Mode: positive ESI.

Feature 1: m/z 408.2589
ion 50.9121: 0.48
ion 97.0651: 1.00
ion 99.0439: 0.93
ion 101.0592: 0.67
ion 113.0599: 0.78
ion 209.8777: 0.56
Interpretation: Ion C19H38NO8+, likely [M+NH4]+ of C19H34O8; structure open. The spectrum may be mixed. Retention time: 1.4 min. Collision energy 30.
Assigned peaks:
97.0651 C6H9O+
99.0439 C5H7O2+
101.0592 C5H9O2+
113.0599 C6H9O2+

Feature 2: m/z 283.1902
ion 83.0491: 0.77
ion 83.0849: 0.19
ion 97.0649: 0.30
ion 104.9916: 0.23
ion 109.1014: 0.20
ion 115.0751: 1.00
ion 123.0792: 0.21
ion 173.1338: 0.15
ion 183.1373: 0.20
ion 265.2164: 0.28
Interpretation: Ion formula probably C16H27O4+. This scan alone may not settle the call. The spectrum may be mixed. Retention time: 1.3 min. Collision energy 30.
Assigned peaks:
83.0491 C5H7O+
83.0849 C6H11+
97.0649 C6H9O+
109.1014 C8H13+
115.0751 C6H11O2+
183.1373 C11H19O2+

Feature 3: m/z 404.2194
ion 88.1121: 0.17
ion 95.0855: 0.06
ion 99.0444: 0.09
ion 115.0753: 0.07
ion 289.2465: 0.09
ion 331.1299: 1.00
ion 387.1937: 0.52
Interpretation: Ion formula probably C21H30N3O5+. Another ion of the same compound would help confirm this. The spectrum may be mixed. Retention time: 1.3 min. Collision energy 30.

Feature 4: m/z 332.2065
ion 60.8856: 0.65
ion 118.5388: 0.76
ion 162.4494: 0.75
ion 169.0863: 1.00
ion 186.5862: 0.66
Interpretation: Ion formula probably C16H30NO6+. This scan alone may not settle the call. Some main peaks are unassigned, so the spectrum may be mixed. The spectrum may be mixed. Retention time: 1.4 min. Collision energy 30.

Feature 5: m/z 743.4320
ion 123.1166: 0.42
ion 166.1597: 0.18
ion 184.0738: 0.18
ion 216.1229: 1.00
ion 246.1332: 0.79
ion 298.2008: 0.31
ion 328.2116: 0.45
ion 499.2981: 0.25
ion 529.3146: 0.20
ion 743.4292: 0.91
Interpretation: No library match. No confident formula. Small ions: 123.1166 C9H15+. Retention time: 1.4 min. Collision energy 30.

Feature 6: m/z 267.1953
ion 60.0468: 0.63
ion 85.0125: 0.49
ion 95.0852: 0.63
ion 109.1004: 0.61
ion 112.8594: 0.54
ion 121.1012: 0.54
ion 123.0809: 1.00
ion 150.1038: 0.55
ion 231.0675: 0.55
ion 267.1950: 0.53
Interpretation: Ion formula probably C16H27O3+. The spectrum may be mixed. Retention time: 1.3 min. Collision energy 30.
Assigned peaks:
95.0852 C7H11+
109.1004 C8H13+
121.1012 C9H13+
123.0809 C8H11O+
150.1038 C10H14O+•
267.1950 C16H27O3+ (precursor)
Candidates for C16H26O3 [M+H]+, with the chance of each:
16% CC(=O)OC(C)CCC1=C(C)C(=O)CC(C)C1(C)C
11% CC1CCC2C(C)C(C)OC3OC4(C)CCC1C32O4
9% methyl 2-[3-ethyl-5-(2-methylhexyl)furan-2-yl]acetate, CCCCC(C)Cc1cc(CC)c(CC(=O)OC)o1
64% something else

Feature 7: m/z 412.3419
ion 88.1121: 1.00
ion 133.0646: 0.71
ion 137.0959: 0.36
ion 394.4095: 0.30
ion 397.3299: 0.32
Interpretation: Ion formula probably C24H46NO4+. The spectrum may be mixed. Retention time: 1.3 min. Collision energy 30.
Assigned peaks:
88.1121 C5H14N+
133.0646 C9H9O+
137.0959 C9H13O+

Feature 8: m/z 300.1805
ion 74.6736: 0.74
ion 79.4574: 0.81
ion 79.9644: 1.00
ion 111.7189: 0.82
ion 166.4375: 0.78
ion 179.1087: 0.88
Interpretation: Ion formula probably C15H26NO5+. This scan alone may not settle the call. Some main peaks are unassigned, so the spectrum may be mixed. The spectrum may be mixed. Retention time: 1.4 min. Collision energy 30.

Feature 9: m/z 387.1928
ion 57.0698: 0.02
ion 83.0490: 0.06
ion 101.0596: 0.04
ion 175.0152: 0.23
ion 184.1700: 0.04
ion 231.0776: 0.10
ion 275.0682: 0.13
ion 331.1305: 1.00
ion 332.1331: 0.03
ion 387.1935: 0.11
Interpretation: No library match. Formula candidates: C19H32O6P+, score 0.80. Top candidate: [M+H]+ of C19H31O6P. If C19H32O6P+: peaks explained: 331.1305 C15H24O6P+, 275.0682 C11H16O6P+, 231.0776 C10H16O4P+, 175.0152 C6H8O4P+, 83.0490 C5H7O+. Mass differences fit C4H8 to 331.1305. Retention time: 1.4 min. Collision energy 30.

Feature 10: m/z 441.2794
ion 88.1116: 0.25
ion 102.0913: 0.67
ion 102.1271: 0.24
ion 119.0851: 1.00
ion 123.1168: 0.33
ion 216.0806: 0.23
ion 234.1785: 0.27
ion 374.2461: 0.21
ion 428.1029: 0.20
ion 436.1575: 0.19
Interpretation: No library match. No confident formula. Small ions: 123.1168 C9H15+, 119.0851 C9H11+, 102.1271 C6H16N+, 102.0913 C5H12NO+, 88.1116 C5H14N+. The spectrum may be mixed. Retention time: 1.3 min. Collision energy 30.

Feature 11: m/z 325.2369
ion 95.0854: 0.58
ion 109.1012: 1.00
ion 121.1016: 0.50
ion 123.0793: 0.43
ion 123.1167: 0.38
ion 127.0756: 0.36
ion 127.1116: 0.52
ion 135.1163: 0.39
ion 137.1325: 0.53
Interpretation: Ion formula probably C19H33O4+. The spectrum may be mixed. Retention time: 1.3 min. Collision energy 30.
Assigned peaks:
95.0854 C7H11+
109.1012 C8H13+
121.1016 C9H13+
123.0793 C8H11O+
123.1167 C9H15+
127.0756 C7H11O2+
127.1116 C8H15O+
135.1163 C10H15+
137.1325 C10H17+

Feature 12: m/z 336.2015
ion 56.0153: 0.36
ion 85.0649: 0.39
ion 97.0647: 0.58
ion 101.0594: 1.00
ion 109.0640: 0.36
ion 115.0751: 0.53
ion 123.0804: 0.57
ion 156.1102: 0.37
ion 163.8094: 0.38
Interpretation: Ion formula probably C15H30NO7+. This scan alone may not settle the call. Retention time: 1.3 min. Collision energy 30.
Assigned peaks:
85.0649 C5H9O+
97.0647 C6H9O+
101.0594 C5H9O2+
109.0640 C7H9O+
115.0751 C6H11O2+
123.0804 C8H11O+

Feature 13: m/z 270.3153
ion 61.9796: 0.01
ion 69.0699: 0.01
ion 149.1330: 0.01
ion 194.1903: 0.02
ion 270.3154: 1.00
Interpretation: Ion formula probably C18H40N+. This scan alone may not settle the call. Retention time: 1.3 min. Collision energy 30.

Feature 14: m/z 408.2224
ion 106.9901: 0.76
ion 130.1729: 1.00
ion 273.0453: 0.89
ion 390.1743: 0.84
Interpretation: Ion formula probably C18H34NO9+. Another ion of the same compound would help confirm this. Some main peaks are unassigned, so the spectrum may be mixed. The spectrum may be mixed. Retention time: 1.4 min. Collision energy 30.

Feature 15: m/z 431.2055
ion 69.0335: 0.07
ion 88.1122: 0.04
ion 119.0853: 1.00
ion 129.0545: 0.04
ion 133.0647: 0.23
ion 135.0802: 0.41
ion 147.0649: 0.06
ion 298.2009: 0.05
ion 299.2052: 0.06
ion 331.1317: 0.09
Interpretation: Ion formula probably C24H31O7+. The spectrum may be mixed. Retention time: 1.3 min. Collision energy 30.
Assigned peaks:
69.0335 C4H5O+
119.0853 C9H11+
133.0647 C9H9O+
135.0802 C9H11O+
147.0649 C6H11O4+
331.1317 C22H19O3+

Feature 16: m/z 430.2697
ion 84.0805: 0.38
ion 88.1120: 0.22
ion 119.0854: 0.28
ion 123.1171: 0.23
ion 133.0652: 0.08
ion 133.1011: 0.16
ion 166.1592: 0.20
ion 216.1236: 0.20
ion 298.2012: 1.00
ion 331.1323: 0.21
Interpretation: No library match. Formula candidates: C24H36N3O4+, score 0.61. Top candidate: [M+H]+ of C24H35N3O4. If C24H36N3O4+: main product ions: 298.2012 C16H28NO4+, 166.1592 C11H20N+, 133.1011 C10H13+, 133.0652 C9H9O+, 123.1171 C9H15+, 119.0854 C9H11+, 88.1120 C5H14N+, 84.0805 C5H10N+. The spectrum may be mixed. Retention time: 1.3 min. Collision energy 30.

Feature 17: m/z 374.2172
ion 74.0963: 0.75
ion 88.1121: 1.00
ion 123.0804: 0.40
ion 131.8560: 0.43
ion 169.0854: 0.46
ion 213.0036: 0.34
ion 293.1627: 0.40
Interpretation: Ion formula probably C18H32NO7+. The spectrum may be mixed. Retention time: 1.4 min. Collision energy 30.
Assigned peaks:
74.0963 C4H12N+
88.1121 C5H14N+
123.0804 C8H11O+
169.0854 C9H13O3+

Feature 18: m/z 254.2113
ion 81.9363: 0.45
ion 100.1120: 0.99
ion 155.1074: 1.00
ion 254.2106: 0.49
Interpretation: Ion formula probably C15H28NO2+. The spectrum may be mixed. Retention time: 1.3 min. Collision energy 30.

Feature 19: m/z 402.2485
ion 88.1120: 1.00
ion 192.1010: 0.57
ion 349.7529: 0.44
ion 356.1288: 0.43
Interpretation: Ion formula probably C20H36NO7+. Another ion of the same compound would help confirm this. The spectrum may be mixed. Retention time: 1.4 min. Collision energy 30.
Assigned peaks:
88.1120 C5H14N+
192.1010 C11H14NO2+

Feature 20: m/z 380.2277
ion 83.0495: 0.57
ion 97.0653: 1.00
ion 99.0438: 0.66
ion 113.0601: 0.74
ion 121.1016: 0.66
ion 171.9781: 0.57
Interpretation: Ion formula probably C17H34NO8+. Another ion of the same compound would help confirm this. Retention time: 1.4 min. Collision energy 30.
Assigned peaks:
83.0495 C5H7O+
97.0653 C6H9O+
99.0438 C5H7O2+
113.0601 C6H9O2+
121.1016 C9H13+

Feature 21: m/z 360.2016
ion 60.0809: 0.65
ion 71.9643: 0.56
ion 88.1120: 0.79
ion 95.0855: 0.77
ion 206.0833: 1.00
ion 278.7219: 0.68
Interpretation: Ion formula probably C17H30NO7+. This scan alone may not settle the call. The spectrum may be mixed. Retention time: 1.4 min. Collision energy 30.

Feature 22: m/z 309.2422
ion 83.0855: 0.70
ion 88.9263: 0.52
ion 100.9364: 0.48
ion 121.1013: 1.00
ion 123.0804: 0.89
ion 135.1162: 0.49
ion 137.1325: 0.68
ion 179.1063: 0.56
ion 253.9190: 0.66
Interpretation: Ion formula probably C19H33O3+. The spectrum may be mixed. Retention time: 1.4 min. Collision energy 30.
Assigned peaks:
83.0855 C6H11+
121.1013 C9H13+
123.0804 C8H11O+
135.1162 C10H15+
137.1325 C10H17+
179.1063 C11H15O2+

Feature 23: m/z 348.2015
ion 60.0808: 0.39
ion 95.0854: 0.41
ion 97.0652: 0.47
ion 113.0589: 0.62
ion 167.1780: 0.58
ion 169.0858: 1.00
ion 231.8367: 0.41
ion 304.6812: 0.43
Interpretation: Ion formula probably C16H30NO7+. This scan alone may not settle the call. The spectrum may be mixed. Retention time: 1.3 min. Collision energy 30.
Assigned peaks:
60.0808 C3H10N+
95.0854 C7H11+
97.0652 C6H9O+
113.0589 C6H9O2+
169.0858 C9H13O3+

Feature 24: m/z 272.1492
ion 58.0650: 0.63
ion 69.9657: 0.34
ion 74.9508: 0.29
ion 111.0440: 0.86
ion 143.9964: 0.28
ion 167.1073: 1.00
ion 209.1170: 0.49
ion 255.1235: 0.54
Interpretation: Ion formula probably C13H22NO5+. The spectrum may be mixed. Retention time: 1.4 min. Collision energy 30.
Assigned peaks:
111.0440 C6H7O2+
167.1073 C10H15O2+
209.1170 C12H17O3+

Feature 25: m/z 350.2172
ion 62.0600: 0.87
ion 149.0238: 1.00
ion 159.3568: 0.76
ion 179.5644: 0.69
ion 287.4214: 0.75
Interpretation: Ion formula probably C16H32NO7+. This scan alone may not settle the call. Retention time: 1.3 min. Collision energy 30.

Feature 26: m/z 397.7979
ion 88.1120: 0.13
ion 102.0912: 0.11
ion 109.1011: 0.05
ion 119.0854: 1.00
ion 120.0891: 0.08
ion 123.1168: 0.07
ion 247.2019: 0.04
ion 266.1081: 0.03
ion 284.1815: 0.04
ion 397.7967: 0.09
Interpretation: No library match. No confident formula. Small ions: 123.1168 C9H15+, 119.0854 C9H11+, 109.1011 C8H13+, 102.0912 C5H12NO+, 88.1120 C5H14N+. The spectrum may be mixed. Retention time: 1.3 min. Collision energy 30.

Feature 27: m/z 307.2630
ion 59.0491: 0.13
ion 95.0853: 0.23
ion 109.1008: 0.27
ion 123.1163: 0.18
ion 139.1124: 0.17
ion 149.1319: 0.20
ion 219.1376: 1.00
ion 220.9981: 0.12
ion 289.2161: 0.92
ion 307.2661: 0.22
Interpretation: Composition C20H35O2+; not identified further. This scan alone may not settle the call. Some main peaks are unassigned, so the spectrum may be mixed. The spectrum may be mixed. Retention time: 1.4 min. Collision energy 30.

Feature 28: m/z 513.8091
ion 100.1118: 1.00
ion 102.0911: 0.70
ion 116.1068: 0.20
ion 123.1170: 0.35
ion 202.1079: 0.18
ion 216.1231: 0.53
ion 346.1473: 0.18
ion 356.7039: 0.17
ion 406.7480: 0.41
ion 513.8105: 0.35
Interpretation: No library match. No confident formula. Small ions: 123.1170 C9H15+, 116.1068 C6H14NO+, 102.0911 C5H12NO+, 100.1118 C6H14N+. The spectrum may be mixed. Retention time: 1.3 min. Collision energy 30.

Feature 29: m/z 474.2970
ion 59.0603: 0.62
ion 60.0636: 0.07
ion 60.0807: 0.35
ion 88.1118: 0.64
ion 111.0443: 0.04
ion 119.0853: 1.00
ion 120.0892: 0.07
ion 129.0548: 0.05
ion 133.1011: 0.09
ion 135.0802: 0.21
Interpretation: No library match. Formula candidates: C26H40N3O5+, score 0.09. Small ions: 135.0802 C9H11O+, 133.1011 C10H13+, 119.0853 C9H11+, 88.1118 C5H14N+, 60.0807 C3H10N+, 59.0603 C2H7N2+. The spectrum may be mixed. Retention time: 1.3 min. Collision energy 30.

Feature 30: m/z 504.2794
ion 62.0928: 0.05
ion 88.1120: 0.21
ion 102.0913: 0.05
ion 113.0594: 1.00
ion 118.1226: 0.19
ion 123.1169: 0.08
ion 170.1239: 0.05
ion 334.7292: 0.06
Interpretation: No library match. No confident formula. Small ions: 123.1169 C9H15+, 118.1226 C6H16NO+, 113.0594 C6H9O2+, 88.1120 C5H14N+. The spectrum may be mixed. Retention time: 1.3 min. Collision energy 30.

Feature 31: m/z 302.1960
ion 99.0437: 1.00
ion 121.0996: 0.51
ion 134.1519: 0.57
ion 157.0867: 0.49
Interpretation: Ion formula probably C15H28NO5+. Retention time: 1.3 min. Collision energy 30.

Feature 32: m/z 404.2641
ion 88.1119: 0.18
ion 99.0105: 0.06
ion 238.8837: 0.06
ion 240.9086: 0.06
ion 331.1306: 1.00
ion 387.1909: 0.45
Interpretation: Ion formula probably C20H38NO7+. This scan alone may not settle the call. Some main peaks are unassigned, so the spectrum may be mixed. The spectrum may be mixed. Retention time: 1.3 min. Collision energy 30.

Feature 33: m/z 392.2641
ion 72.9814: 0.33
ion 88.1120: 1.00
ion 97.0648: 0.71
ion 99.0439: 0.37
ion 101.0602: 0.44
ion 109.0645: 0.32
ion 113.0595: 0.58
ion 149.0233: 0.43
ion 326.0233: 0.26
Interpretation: Ion formula probably C19H38NO7+. The spectrum may be mixed. Retention time: 1.4 min. Collision energy 30.
Assigned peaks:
88.1120 C5H14N+
97.0648 C6H9O+
99.0439 C5H7O2+
101.0602 C5H9O2+
109.0645 C7H9O+
113.0595 C6H9O2+
149.0233 C8H5O3+

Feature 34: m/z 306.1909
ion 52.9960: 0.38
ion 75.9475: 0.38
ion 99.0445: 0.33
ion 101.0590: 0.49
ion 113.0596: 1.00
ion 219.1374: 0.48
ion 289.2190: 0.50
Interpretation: Ion formula probably C14H28NO6+. Retention time: 1.4 min. Collision energy 30.
Assigned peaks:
99.0445 C5H7O2+
101.0590 C5H9O2+
113.0596 C6H9O2+

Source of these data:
Organism: Caenorhabditis elegans
Acquired on: Thermo Orbitrap ID-X Tribrid
Method: positive mode lipidomics, C18
Material: whole worms (day 1 adults)
Time: day 1 adult
Genotype: osm-8(dr170) mutant
Medium: NGM plates with OP50, 51 mM NaCl
Run details: sample source: C.Elegans tissue
Title: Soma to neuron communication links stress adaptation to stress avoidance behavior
